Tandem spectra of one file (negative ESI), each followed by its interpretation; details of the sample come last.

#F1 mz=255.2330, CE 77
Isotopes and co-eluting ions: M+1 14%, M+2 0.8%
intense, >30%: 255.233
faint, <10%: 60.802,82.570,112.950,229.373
Composition C16H31O2-; not identified further. A better scan would help confirm this. RT 1140 s.

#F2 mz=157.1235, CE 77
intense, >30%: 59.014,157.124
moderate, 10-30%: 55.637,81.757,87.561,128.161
Ion C9H17O2-, likely [M-H]- of C9H18O2; structure open. A better scan would help confirm this. Confidence 0.78. The spectrum may be mixed. RT 1139 s.
Candidates for C9H18O2 [M-H]-, with the chance of each: Heptyl acetate, CCCCCCCOC(C)=O (0.29) | other (0.71)
Peak formulas, by exact mass: 59.014 = C2H3O2- | 157.124 = C9H17O2- (precursor)

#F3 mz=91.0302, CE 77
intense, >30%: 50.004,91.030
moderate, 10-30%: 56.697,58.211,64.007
Ion C5H3N2-, likely [M-H]- of C5H4N2; structure open. A better scan would help confirm this. Confidence 0.83. RT 1139 s.
Candidates for C5H4N2 [M-H]-, with the chance of each: Pyrrole-2-carbonitrile, N#Cc1ccc[nH]1 (0.12) | 2-isocyanobut-2-enenitrile, [C-]#[N+]C(C#N)=CC (0.07) | 1H-pyrrole-3-carbonitrile, N#Cc1cc[nH]c1 (0.04) | other (0.77)
Peak formulas, by exact mass: 50.004 = C3N- | 64.007 = C3N2-• | 91.030 = C5H3N2- (precursor)

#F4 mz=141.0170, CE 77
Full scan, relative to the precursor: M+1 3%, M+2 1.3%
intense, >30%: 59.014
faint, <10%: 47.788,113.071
Ion formula probably C4H6NaO4-. Another ion of the same compound would help confirm this. Confidence 0.87. RT 1141 s.
Peak formulas, by exact mass: 59.014 = C2H3O2-

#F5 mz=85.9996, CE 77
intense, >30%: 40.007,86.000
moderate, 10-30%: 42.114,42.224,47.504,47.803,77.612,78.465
Composition CN3O2-; not identified further. A better scan would help confirm this. RT 1140 s.

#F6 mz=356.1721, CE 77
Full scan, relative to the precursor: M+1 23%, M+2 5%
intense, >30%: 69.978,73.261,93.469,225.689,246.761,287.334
Ion formula probably C17H26NO7-. A better scan would help confirm this. Some main peaks are unassigned, so the spectrum may be mixed. RT 1139 s.

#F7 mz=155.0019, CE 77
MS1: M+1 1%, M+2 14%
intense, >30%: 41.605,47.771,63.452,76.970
Composition C3H7O5S-; not identified further. A better scan would help confirm this. RT 1141 s.

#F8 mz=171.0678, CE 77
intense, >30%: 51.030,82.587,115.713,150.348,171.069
Composition C9H7N4-; not identified further. A better scan would help confirm this. The spectrum may be mixed. RT 1139 s.

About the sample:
Sample origin: Escherichia coli
Acquired on: Thermo Orbitrap Exploris 240
Time: 2 h
Dose: 4x MIC
Material: bacterial cell pellet
Strain: clinical isolate
Study: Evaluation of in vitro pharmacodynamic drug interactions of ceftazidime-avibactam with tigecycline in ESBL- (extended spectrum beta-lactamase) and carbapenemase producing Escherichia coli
